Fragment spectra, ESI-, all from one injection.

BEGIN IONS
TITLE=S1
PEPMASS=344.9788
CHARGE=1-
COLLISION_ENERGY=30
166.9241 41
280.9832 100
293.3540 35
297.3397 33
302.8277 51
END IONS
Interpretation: Likely inorganic or metal-containing ion. Confidence 0.65. tR 1482 s.

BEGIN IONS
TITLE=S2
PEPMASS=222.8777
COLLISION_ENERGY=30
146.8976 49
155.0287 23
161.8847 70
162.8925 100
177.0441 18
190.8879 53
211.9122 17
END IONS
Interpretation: Likely inorganic or metal-containing ion. Confidence 0.80. The spectrum may be mixed. tR 1483 s.

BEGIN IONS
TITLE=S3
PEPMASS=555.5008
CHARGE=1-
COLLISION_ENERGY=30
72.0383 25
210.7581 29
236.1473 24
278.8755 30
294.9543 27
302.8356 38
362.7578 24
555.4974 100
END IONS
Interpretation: Likely inorganic or metal-containing ion. Confidence 0.65. tR 1487 s.

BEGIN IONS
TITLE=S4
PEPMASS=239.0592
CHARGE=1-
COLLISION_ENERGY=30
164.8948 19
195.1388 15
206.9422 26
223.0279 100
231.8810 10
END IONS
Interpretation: Tentative formulas, best first: C8H15O6S- 0.14. The spectrum may be mixed. tR 1488 s.

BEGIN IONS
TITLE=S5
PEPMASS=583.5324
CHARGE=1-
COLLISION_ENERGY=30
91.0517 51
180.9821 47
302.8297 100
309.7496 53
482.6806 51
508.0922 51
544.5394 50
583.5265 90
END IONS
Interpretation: Likely inorganic or metal-containing ion. Confidence 0.65. tR 1488 s.

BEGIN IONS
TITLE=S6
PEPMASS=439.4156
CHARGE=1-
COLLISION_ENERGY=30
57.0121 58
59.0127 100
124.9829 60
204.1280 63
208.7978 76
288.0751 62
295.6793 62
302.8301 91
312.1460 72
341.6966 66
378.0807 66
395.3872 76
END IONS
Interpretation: Ion formula probably C28H55O3-. Some main peaks are unassigned, so the spectrum may be mixed. tR 1492 s.

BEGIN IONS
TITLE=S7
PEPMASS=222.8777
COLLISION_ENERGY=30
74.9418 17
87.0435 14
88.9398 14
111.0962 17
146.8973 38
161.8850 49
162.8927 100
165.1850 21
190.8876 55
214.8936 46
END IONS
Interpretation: Likely inorganic or metal-containing ion. Confidence 0.80. tR 1508 s.

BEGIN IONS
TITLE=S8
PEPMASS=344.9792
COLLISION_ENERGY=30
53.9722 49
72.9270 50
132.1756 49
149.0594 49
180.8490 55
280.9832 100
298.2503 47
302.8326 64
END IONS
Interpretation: Likely inorganic or metal-containing ion. Confidence 0.65. tR 1508 s.

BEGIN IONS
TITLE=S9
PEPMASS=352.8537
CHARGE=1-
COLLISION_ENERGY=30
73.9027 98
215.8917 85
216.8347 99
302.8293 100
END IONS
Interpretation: Likely inorganic or metal-containing ion. Confidence 0.65. The spectrum may be mixed. tR 1592 s.

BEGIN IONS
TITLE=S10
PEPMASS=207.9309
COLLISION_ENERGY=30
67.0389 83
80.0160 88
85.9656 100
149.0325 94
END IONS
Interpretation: Likely inorganic or metal-containing ion. A better scan would help confirm this. Confidence 0.78. tR 1601 s.

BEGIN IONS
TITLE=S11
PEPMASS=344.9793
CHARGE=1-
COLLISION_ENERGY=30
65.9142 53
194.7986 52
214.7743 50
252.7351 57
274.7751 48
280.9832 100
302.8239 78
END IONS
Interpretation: Likely inorganic or metal-containing ion. Confidence 0.65. tR 1601 s.

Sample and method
Instrument: Thermo Q Exactive HF-X Orbitrap
Study design: Hep3B liver cells expressing wild type or I148M mutant PNPLA3 were grown with or without oleic acid to study effects on the cellular lipidome. The design crosses genotype with oleic acid supplementation, with three biological replicates and technical injections each.
Preparation in this study: Cells treated 24 h, MTBE/methanol lipid extraction with SPLASH LIPIDOMIX internal standard; reversed phase C30 LC, Q Exactive HF-X, polarity switching, MS 200-1400 m/z.
This injection: run type: pooled QC; method: data-dependent MS2, negative mode; material: Hep3B Cells; chromatography: Reversed phase; Thermo Accucore C30 (150 x 2.1mm,2.6um)
Study: Hep3B PNPLA3 wild type and PNPLA3(I148M) lipidomics
Accession: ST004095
